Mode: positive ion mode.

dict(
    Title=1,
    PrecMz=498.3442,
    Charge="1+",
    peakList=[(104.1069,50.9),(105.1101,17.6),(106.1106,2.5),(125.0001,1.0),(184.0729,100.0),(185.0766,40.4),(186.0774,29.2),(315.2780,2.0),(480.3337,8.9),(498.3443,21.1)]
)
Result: Ion formula probably C24H51NO7P+. The selected precursor is its M+2 isotope peak. RT = 17.7 min

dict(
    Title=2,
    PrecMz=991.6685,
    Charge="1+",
    peakList=[(478.3439,15.1,"C28H49NO3P+"),(496.3405,100.0),(510.3607,6.3),(599.4651,34.8)]
)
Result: Ion formula C48H101N2O14P2+; adduct and structure open. A better scan would help confirm this. RT = 17.7 min

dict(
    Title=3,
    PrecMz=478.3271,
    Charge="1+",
    peakList=[(181.0816,0.7),(184.0158,1.0),(283.2299,1.1),(304.3174,0.7),(314.2656,0.8),(353.3629,0.5),(418.3660,1.1),(419.2552,38.2,"C21H40O6P+ (C3H9N lost)"),(420.2601,23.6),(422.4137,0.7),(433.3377,0.7),(435.2308,2.2),(459.3626,1.1),(460.4183,3.3),(461.3536,0.8),(478.3300,100.0,"precursor")]
)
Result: Ion formula C24H49NO6P+; adduct and structure open. Likely class: Glycerophospholipids. A better scan would help confirm this. RT = 17.8 min

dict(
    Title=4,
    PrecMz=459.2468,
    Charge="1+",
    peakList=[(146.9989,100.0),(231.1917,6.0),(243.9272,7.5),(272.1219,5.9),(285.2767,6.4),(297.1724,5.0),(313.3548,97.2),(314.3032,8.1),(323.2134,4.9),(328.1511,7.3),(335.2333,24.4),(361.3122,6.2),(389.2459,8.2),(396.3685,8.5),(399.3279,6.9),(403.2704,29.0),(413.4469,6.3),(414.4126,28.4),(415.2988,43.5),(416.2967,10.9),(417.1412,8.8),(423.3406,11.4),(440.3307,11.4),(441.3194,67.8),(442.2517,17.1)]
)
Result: Ion formula probably C21H41NaO7P+. A better scan would help confirm this. RT = 18.0 min

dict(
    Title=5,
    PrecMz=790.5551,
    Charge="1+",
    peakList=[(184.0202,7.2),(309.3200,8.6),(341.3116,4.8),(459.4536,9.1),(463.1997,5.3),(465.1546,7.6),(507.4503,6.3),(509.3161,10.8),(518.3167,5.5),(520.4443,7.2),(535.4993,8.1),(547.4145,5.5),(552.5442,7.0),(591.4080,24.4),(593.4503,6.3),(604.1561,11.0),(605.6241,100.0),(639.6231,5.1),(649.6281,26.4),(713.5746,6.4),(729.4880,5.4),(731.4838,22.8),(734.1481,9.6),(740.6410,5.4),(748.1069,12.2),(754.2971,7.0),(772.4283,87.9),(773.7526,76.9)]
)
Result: Ion formula probably C42H81NO10P+. A better scan would help confirm this. Much of the strong signal is not assigned to this ion. RT = 18.2 min

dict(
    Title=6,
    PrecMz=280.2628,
    peakList=[(95.0854,8.9,"C7H11+ (C11H23NO lost)"),(97.1012,4.4,"C7H13+ (C11H21NO lost)"),(109.1010,8.2,"C8H13+ (C10H21NO lost)"),(111.1166,2.7,"C8H15+ (C10H19NO lost)"),(114.0909,3.2,"C6H12NO+ (C12H22 lost)"),(119.0852,2.7,"C9H11+ (C9H23NO lost)"),(121.1010,3.4,"C9H13+ (C9H21NO lost)"),(123.1166,7.9,"C9H15+ (C9H19NO lost)"),(124.1195,2.4),(128.1069,3.4,"C7H14NO+ (C11H20 lost)"),(133.1011,3.5,"C10H13+ (C8H21NO lost)"),(135.1165,5.3,"C10H15+ (C8H19NO lost)"),(137.1319,3.3,"C10H17+ (C8H17NO lost)"),(142.1223,3.0,"C8H16NO+ (C10H18 lost)"),(147.1165,4.1,"C11H15+ (C7H19NO lost)"),(149.1321,6.0,"C11H17+ (C7H17NO lost)"),(151.1471,3.0,"C11H19+ (C7H15NO lost)"),(161.1319,3.7),(163.1478,4.2,"C12H19+ (C6H15NO lost)"),(165.1632,3.3,"C12H21+ (C6H13NO lost)"),(175.1474,3.0),(179.1795,2.5,"C13H23+ (C5H11NO lost)"),(184.1694,1.9,"C11H22NO+ (C7H12 lost)"),(189.1642,2.3),(221.2265,6.8,"C16H29+ (C2H5NO lost)"),(245.2271,25.3,"C18H29+ (H2O + NH3 lost)"),(263.2387,28.4),(280.2639,100.0,"precursor")]
)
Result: Ion formula C18H34NO+; adduct and structure open. RT = 18.2 min

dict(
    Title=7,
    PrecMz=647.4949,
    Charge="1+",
    peakList=[(194.0387,15.1),(206.0409,3.7),(220.1989,12.7),(233.0451,12.8),(250.0618,21.4),(280.1560,21.4),(318.2044,32.8,"C17H29NNaO3+"),(319.3223,2.6),(320.2176,35.5),(333.3364,6.5),(334.3169,6.8),(337.2403,3.8),(350.2239,100.0,"C24H30O2+•"),(352.2864,9.1),(379.2942,8.4),(393.2509,3.2),(416.2090,4.1),(476.4938,6.4),(477.3416,8.6),(491.3915,9.9),(547.4062,19.1,"C30H56N2NaO5+ (C6H12O lost)"),(561.6356,2.6),(562.3913,2.5),(571.4910,2.6),(584.4002,2.3),(588.4102,4.0),(589.5057,3.7),(629.4122,8.2)]
)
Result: C36H68N2NaO6+; most likely C36H68N2O6 as [M+Na]+. No structure assigned. A better scan would help confirm this. RT = 18.3 min

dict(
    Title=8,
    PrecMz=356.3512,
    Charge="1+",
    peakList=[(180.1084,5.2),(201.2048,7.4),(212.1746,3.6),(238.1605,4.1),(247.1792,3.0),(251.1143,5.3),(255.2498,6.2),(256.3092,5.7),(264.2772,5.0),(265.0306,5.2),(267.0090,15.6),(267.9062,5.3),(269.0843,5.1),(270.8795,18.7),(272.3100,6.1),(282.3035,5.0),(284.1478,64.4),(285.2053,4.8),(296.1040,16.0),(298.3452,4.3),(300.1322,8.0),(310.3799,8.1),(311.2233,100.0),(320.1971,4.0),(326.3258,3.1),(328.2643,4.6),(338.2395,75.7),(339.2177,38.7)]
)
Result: Ion formula probably C22H46NO2+. Much of the strong signal is not assigned to this ion. RT = 18.3 min

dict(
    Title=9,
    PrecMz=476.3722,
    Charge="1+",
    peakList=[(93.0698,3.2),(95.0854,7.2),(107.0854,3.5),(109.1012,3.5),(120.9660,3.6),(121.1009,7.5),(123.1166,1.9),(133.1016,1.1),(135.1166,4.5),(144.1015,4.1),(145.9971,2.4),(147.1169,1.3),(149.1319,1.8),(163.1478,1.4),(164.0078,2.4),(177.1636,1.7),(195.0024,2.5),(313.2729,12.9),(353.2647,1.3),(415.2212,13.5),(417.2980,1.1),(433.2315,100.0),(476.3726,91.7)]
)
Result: Ion formula probably C29H50NO4+. Much of the strong signal is not assigned to this ion. RT = 18.3 min

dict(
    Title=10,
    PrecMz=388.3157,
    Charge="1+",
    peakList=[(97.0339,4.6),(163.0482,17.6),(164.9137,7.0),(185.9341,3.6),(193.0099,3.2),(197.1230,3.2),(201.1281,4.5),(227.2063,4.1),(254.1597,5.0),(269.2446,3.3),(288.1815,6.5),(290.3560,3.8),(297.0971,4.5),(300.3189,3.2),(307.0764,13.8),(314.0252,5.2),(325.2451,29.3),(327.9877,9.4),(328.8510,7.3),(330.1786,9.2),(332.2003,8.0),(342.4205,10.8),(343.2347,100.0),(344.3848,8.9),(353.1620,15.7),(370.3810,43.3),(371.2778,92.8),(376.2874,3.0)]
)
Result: Ion formula probably C20H42N3O4+. A better scan would help confirm this. Much of the strong signal is not assigned to this ion. RT = 18.3 min

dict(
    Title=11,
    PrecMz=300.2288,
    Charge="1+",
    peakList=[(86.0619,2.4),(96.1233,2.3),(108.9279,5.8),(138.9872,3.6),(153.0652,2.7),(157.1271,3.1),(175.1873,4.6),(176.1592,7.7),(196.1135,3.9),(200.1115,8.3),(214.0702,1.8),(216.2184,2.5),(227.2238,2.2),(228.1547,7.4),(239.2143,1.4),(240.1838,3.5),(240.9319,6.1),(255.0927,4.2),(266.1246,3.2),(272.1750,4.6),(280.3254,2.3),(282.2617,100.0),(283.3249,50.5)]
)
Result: Ion formula C18H31NNaO+; adduct and structure open. This ion alone may not settle the call. Much of the strong signal is not assigned to this ion. RT = 18.4 min

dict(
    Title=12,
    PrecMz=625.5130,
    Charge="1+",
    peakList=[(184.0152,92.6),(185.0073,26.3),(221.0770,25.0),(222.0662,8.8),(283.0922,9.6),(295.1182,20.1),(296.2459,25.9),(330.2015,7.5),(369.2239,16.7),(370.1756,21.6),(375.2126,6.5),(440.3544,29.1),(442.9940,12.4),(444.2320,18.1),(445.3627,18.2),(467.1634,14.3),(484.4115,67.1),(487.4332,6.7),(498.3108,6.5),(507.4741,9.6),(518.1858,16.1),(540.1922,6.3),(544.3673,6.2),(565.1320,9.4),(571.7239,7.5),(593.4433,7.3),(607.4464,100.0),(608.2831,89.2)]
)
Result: Ion formula probably C36H69N2O6+. This ion alone may not settle the call. RT = 18.4 min

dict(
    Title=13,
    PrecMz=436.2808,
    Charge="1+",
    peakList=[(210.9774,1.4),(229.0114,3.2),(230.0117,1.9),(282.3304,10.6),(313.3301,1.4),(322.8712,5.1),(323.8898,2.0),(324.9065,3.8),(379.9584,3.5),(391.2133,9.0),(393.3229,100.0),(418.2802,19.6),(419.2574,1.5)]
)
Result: Ion formula C21H43NO6P+; adduct and structure open. A better scan would help confirm this. Much of the strong signal is not assigned to this ion. RT = 18.5 min

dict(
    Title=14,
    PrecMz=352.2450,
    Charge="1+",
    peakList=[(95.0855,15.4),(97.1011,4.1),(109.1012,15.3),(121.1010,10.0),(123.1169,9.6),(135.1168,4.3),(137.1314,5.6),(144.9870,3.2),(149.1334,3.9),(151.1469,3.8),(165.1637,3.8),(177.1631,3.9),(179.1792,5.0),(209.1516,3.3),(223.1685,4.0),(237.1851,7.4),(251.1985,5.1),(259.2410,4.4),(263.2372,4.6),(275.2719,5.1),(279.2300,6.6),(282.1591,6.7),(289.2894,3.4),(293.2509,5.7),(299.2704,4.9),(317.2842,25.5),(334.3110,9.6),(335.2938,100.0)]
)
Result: Low-mass fragments fit 123.1169 C9H15+, 121.1010 C9H13+, 109.1012 C8H13+, 95.0855 C7H11+. RT = 18.5 min

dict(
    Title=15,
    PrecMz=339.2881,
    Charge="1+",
    peakList=[(93.0698,3.5,"C7H9+"),(95.0855,16.6,"C7H11+"),(97.0648,2.5,"C6H9O+"),(97.1011,11.0,"C7H13+"),(107.0854,4.7,"C8H11+"),(109.1010,12.4,"C8H13+"),(111.0803,2.1,"C7H11O+"),(111.1167,6.1,"C8H15+"),(121.1010,14.3,"C9H13+"),(123.1166,5.8,"C9H15+"),(125.0959,2.6,"C8H13O+"),(135.1166,13.2,"C10H15+"),(137.1321,2.3,"C10H17+"),(139.1114,2.8,"C9H15O+"),(149.1322,7.3,"C11H17+ (C10H22O3 lost)"),(151.1477,2.2,"C11H19+ (C10H20O3 lost)"),(153.1272,2.4,"C10H17O+ (C11H22O2 lost)"),(163.1478,3.8,"C12H19+ (C9H20O3 lost)"),(165.1634,1.6,"C12H21+ (C9H18O3 lost)"),(167.1429,1.4,"C11H19O+ (C10H20O2 lost)"),(170.1536,6.3),(177.1634,2.1,"C13H21+ (C8H18O3 lost)"),(231.2106,1.5),(247.2417,4.6,"C18H31+ (C3H8O3 lost)"),(249.2208,1.7,"C17H29O+ (C4H10O2 lost)"),(265.2519,5.2,"C18H33O+ (C3H6O2 lost)"),(321.2775,3.6,"C21H37O2+ (H2O lost)"),(339.2888,100.0,"precursor")]
)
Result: C21H39O3+; most likely C21H40O4 as [M+H-H2O]+. No structure assigned. RT = 18.7 min

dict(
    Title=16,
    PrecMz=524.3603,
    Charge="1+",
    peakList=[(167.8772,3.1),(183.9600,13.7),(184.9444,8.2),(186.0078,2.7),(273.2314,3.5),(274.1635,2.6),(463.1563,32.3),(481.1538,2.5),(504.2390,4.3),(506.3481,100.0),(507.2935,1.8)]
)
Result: Ion formula probably C26H53NO7P+. The selected precursor is its M+2 isotope peak. RT = 18.8 min

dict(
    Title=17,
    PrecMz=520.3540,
    peakList=[(106.0238,1.2),(110.0600,9.6),(128.0707,1.0),(164.9297,1.8),(184.0730,1.6),(220.9556,2.2),(282.0730,2.1),(307.1087,6.6,"C16H20O4P+"),(313.2733,10.8),(363.1712,100.0,"C20H28O4P+ (C10H23N lost)"),(419.2337,78.1,"C24H36O4P+ (C6H15N lost)"),(475.2964,21.8,"C28H44O4P+ (C2H7N lost)")]
)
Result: Tentatively bis(2,4-ditert-butylphenyl) ethyl phosphate, CCOP(=O)(Oc1ccc(C(C)(C)C)cc1C(C)(C)C)Oc1ccc(C(C)(C)C)cc1C(C)(C)C (C30H47O4P, [M+NH4]+). RT = 18.8 min.
Structure candidates for C30H47O4P [M+NH4]+, most likely first: bis(2,4-ditert-butylphenyl) ethyl phosphate, CCOP(=O)(Oc1ccc(C(C)(C)C)cc1C(C)(C)C)Oc1ccc(C(C)(C)C)cc1C(C)(C)C, p=0.62; other, p=0.38

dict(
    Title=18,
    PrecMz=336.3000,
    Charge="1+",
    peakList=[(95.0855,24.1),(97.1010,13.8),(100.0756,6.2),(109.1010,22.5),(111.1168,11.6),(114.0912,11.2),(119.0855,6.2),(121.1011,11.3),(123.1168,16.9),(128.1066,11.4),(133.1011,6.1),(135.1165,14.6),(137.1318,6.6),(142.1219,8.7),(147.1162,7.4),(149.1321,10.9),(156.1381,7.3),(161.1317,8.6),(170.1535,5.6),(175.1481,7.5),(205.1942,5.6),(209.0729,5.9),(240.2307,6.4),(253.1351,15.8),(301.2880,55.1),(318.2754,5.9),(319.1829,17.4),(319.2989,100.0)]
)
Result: Low-mass fragments fit 161.1317 C12H17+, 156.1381 C9H18NO+, 149.1321 C11H17+, 147.1162 C11H15+, 137.1318 C10H17+, 135.1165 C10H15+, 133.1011 C10H13+, 123.1168 C9H15+, 121.1011 C9H13+, 119.0855 C9H11+, 114.0912 C6H12NO+, 111.1168 C8H15+, 109.1010 C8H13+, 100.0756 C5H10NO+, 97.1010 C7H13+, 95.0855 C7H11+. RT = 18.9 min

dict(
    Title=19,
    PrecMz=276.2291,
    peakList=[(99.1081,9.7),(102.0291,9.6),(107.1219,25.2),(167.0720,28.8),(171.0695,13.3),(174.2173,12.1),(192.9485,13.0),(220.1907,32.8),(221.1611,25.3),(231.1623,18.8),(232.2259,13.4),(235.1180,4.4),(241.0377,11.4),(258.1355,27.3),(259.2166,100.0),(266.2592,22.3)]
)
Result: Ion formula C16H31NNaO+; adduct and structure open. This ion alone may not settle the call. Much of the strong signal is not assigned to this ion. RT = 19.0 min

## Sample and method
Organism: Mus musculus
Mass spectrometer: LTQ Orbitrap Velos
Strain: C57BL/6J
Method: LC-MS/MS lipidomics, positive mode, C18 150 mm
Material: brain cortex
Extract: MPLEx chloroform/methanol, lipid phase
Time: 1 days
Treatment: mock (PBS)
Project: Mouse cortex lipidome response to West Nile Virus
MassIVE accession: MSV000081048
